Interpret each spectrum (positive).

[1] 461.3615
# VS above 50% of base peak
149.0231 [C8H5O3+]
# W below 5%
95.0854 [C7H11+], 97.8906, 109.0023, 122.8352, 189.1136, 276.0420, 300.9628, 336.9739, 443.6998
Ion formula probably C29H49O4+. Likely class: Benzene and substituted derivatives. RT = 75.0 min.
Chance of each structure for C29H48O4 [M+H]+: 1-O-decyl 2-O-undecyl benzene-1,2-dicarboxylate, CCCCCCCCCCCOC(=O)c1ccccc1C(=O)OCCCCCCCCCC (0.17); 1-O-decyl 2-O-(9-methyldecyl) benzene-1,2-dicarboxylate, CCCCCCCCCCOC(=O)c1ccccc1C(=O)OCCCCCCCCC(C)C (0.06); 1-O-hexadecyl 2-O-(3-methylbutyl) benzene-1,2-dicarboxylate, CCCCCCCCCCCCCCCCOC(=O)c1ccccc1C(=O)OCCC(C)C (0.04); CCCCCCCCCCCCCCOC(=O)c1ccccc1C(=O)OC(C)CCC(C)C (0.04); 2-O-(8-methylnonyl) 1-O-undecyl benzene-1,2-dicarboxylate, CCCCCCCCCCCOC(=O)c1ccccc1C(=O)OCCCCCCCC(C)C (0.03); not listed (0.66)

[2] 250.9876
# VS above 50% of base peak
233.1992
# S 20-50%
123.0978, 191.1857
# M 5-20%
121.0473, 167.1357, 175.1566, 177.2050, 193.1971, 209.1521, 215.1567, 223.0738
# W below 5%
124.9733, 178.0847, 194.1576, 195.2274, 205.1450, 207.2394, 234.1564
Reads as inorganic or metal-containing ion. A better scan would help confirm this. RT = 77.3 min

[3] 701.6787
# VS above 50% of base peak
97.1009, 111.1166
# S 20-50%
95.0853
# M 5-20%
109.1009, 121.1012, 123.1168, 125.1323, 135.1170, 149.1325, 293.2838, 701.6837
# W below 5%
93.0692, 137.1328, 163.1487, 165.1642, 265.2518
Tentative formulas, best first: C47H89O3+ (100% of fragment height). The first would be C47H88O3 as [M+H]+. Under C47H89O3+: assigned ions: 293.2838 C20H37O+, 149.1325 C11H17+, 135.1170 C10H15+, 125.1323 C9H17+, 123.1168 C9H15+, 121.1012 C9H13+, 111.1166 C8H15+, 109.1009 C8H13+, 97.1009 C7H13+, 95.0853 C7H11+. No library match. RT = 74.6 min

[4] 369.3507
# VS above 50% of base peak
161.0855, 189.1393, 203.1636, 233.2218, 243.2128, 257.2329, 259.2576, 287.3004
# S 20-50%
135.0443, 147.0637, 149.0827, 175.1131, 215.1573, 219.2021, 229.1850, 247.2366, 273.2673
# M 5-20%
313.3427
The ion is C27H45+. A better scan would help confirm this. Much of the strong signal is not assigned to this ion. RT = 74.2 min

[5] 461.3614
# VS above 50% of base peak
149.0232 [C8H5O3+]
# M 5-20%
387.1733
# W below 5%
134.1097, 137.9919, 293.1661
Likely formula C29H48O4 ([M+H]+, ion C29H49O4+). Likely class: Benzene and substituted derivatives. RT = 77.0 min.
Chance of each structure for C29H48O4 [M+H]+: 1-O-decyl 2-O-undecyl benzene-1,2-dicarboxylate, CCCCCCCCCCCOC(=O)c1ccccc1C(=O)OCCCCCCCCCC (0.27); 1-O-decyl 2-O-(9-methyldecyl) benzene-1,2-dicarboxylate, CCCCCCCCCCOC(=O)c1ccccc1C(=O)OCCCCCCCCC(C)C (0.06); CCCCCCCCCCCCCCOC(=O)c1ccccc1C(=O)OC(C)CCC(C)C (0.04); 2-O-(8-methylnonyl) 1-O-undecyl benzene-1,2-dicarboxylate, CCCCCCCCCCCOC(=O)c1ccccc1C(=O)OCCCCCCCC(C)C (0.04); 1-O-butyl 2-O-heptadecyl benzene-1,2-dicarboxylate, CCCCCCCCCCCCCCCCCOC(=O)c1ccccc1C(=O)OCCCC (0.03); not listed (0.56)

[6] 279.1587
# VS above 50% of base peak
149.0235 [C8H5O3+]
# S 20-50%
95.0852 [C7H11+], 130.9281, 147.1152, 177.1283, 261.2203
# M 5-20%
121.1006 [C9H13+], 273.7762
Tentatively Dibutyl phthalate, CCCCOC(=O)c1ccccc1C(=O)OCCCC or a related isomer (C16H22O4, [M+H]+). Likely class: Benzene and substituted derivatives. RT = 77.4 min.
Chance of each structure for C16H22O4 [M+H]+: Dibutyl phthalate, CCCCOC(=O)c1ccccc1C(=O)OCCCC (0.30); Diisobutyl phthalate, CC(C)COC(=O)c1ccccc1C(=O)OCC(C)C (0.04); Octyl hydrogen phthalate, CCCCCCCCOC(=O)c1ccccc1C(=O)O (0.03); not listed (0.63)

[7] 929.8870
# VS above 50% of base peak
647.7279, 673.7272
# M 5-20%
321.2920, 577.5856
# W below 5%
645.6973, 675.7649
Ion formula probably C61H117O5+. A better scan would help confirm this. RT = 74.1 min

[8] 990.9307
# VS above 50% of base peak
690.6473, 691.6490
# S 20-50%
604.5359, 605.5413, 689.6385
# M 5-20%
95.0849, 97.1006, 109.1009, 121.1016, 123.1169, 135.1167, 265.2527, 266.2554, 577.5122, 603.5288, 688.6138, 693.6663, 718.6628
Fragments with one fitting formula: 135.1167 C10H15+, 123.1169 C9H15+, 121.1016 C9H13+, 109.1009 C8H13+, 97.1006 C7H13+, 95.0849 C7H11+. Formula: undetermined. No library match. RT = 73.8 min

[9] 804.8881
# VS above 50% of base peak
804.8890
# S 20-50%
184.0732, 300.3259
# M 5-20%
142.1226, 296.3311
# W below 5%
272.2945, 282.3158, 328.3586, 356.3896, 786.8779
Precursor loses H2O to 786.8779. Fragments with one fitting formula: 142.1226 C8H16NO+. Formula: undetermined. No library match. RT = 74.3 min

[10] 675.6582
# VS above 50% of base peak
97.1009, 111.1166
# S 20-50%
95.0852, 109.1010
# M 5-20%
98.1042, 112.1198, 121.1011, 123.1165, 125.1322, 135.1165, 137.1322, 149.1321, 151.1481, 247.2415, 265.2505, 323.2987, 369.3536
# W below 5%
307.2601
Fragments with one fitting formula: 151.1481 C11H19+, 149.1321 C11H17+, 137.1322 C10H17+, 135.1165 C10H15+, 125.1322 C9H17+, 123.1165 C9H15+, 121.1011 C9H13+, 111.1166 C8H15+, 109.1010 C8H13+, 97.1009 C7H13+, 95.0852 C7H11+. Formula: undetermined. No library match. RT = 74.2 min

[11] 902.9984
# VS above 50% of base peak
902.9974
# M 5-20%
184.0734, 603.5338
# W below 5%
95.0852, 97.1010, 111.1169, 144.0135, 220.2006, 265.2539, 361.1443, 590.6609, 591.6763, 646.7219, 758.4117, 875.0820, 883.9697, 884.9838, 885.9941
Fragments with one fitting formula: 111.1169 C8H15+, 97.1010 C7H13+, 95.0852 C7H11+. Formula: undetermined. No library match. RT = 74.7 min

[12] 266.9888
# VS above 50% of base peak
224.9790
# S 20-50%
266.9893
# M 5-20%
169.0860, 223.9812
Reads as inorganic or metal-containing ion. RT = 76.2 min

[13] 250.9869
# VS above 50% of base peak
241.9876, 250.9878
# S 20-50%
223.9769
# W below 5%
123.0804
Reads as inorganic or metal-containing ion. RT = 76.3 min

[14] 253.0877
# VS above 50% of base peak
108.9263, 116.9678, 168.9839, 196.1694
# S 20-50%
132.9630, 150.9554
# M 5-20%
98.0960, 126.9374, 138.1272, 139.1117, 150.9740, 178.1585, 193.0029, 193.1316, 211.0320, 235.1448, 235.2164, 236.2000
Fragments with one fitting formula: 139.1117 C9H15O+. Formula: undetermined. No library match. RT = 76.7 min

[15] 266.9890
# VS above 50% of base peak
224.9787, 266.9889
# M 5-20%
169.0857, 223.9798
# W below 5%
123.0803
Reads as inorganic or metal-containing ion. RT = 75.3 min

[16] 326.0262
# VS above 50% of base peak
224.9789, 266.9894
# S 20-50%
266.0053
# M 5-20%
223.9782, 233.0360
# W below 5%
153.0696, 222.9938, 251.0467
Precursor loses C2H4O2 to 266.0053. Tentative formulas, best first: C12H12N3O4S2+ (73% of fragment height). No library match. RT = 76.1 min

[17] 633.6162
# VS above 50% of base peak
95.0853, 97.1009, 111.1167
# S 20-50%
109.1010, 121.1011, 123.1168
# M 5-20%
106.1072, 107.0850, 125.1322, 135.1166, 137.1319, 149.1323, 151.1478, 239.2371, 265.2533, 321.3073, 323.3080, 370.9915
Tentative formulas, best first: C42H81O3+ (82% of fragment height). The first would be C42H80O3 as [M+H]+. Under C42H81O3+: fragments: 265.2533 C18H33O+, 239.2371 C16H31O+, 151.1478 C11H19+, 149.1323 C11H17+, 137.1319 C10H17+, 135.1166 C10H15+, 125.1322 C9H17+, 123.1168 C9H15+, 121.1011 C9H13+, 111.1167 C8H15+, 109.1010 C8H13+, 107.0850 C8H11+, 97.1009 C7H13+, 95.0853 C7H11+. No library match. RT = 73.9 min

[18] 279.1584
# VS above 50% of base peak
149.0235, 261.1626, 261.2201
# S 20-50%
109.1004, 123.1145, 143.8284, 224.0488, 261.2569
Likely formula C16H22O4 ([M+H]+, ion C16H23O4+). RT = 76.3 min

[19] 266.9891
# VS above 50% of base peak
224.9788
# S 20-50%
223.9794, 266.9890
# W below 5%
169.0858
Reads as inorganic or metal-containing ion. RT = 77.2 min

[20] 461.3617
# VS above 50% of base peak
149.0232 [C8H5O3+]
# M 5-20%
95.0856 [C7H11+], 111.9247, 154.9308, 342.2735
# W below 5%
200.1845, 211.0816, 228.2246, 262.1128, 283.7206, 361.2697, 375.9998, 436.0989
Ion formula probably C29H49O4+. RT = 76.0 min.
Chance of each structure for C29H48O4 [M+H]+: 1-O-decyl 2-O-undecyl benzene-1,2-dicarboxylate, CCCCCCCCCCCOC(=O)c1ccccc1C(=O)OCCCCCCCCCC (0.13); 1-O-decyl 2-O-(9-methyldecyl) benzene-1,2-dicarboxylate, CCCCCCCCCCOC(=O)c1ccccc1C(=O)OCCCCCCCCC(C)C (0.06); 1-O-hexadecyl 2-O-(3-methylbutyl) benzene-1,2-dicarboxylate, CCCCCCCCCCCCCCCCOC(=O)c1ccccc1C(=O)OCCC(C)C (0.04); CCCCCCCCCCCCCCOC(=O)c1ccccc1C(=O)OC(C)CCC(C)C (0.04); 2-O-(8-methylnonyl) 1-O-undecyl benzene-1,2-dicarboxylate, CCCCCCCCCCCOC(=O)c1ccccc1C(=O)OCCCCCCCC(C)C (0.04); not listed (0.69)

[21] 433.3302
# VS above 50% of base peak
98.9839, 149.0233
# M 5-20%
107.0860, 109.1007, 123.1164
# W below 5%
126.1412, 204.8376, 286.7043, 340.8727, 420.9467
Ion formula probably C27H45O4+. RT = 75.7 min

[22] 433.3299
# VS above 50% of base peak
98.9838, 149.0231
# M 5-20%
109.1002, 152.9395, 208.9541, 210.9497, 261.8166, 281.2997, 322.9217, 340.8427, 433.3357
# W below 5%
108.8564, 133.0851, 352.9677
Ion formula probably C27H45O4+. RT = 76.6 min

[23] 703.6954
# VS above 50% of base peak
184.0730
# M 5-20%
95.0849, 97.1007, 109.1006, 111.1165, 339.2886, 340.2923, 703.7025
Fragments with one fitting formula: 111.1165 C8H15+, 109.1006 C8H13+, 97.1007 C7H13+, 95.0849 C7H11+. Formula: undetermined. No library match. RT = 75.2 min

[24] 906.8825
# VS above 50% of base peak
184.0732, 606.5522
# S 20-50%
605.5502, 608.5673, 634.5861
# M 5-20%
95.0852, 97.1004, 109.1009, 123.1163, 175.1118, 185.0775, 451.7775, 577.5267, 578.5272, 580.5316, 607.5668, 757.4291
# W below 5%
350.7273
Fragments with one fitting formula: 123.1163 C9H15+, 109.1009 C8H13+, 95.0852 C7H11+. Formula: undetermined. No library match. RT = 73.8 min

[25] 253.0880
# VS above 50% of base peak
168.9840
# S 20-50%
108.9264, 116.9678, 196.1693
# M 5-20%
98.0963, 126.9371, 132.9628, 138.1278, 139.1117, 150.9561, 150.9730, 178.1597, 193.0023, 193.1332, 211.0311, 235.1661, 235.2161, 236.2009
Fragments with one fitting formula: 139.1117 C9H15O+. Formula: undetermined. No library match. RT = 75.7 min

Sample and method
Sample origin: Homo sapiens
Acquired on: LTQ Orbitrap Velos
Treatment: MERS-CoV delta16 mutant infection
Method: lipidomics, positive mode
Material: Calu-3 2B4 cells
Time: 18 hours
Title: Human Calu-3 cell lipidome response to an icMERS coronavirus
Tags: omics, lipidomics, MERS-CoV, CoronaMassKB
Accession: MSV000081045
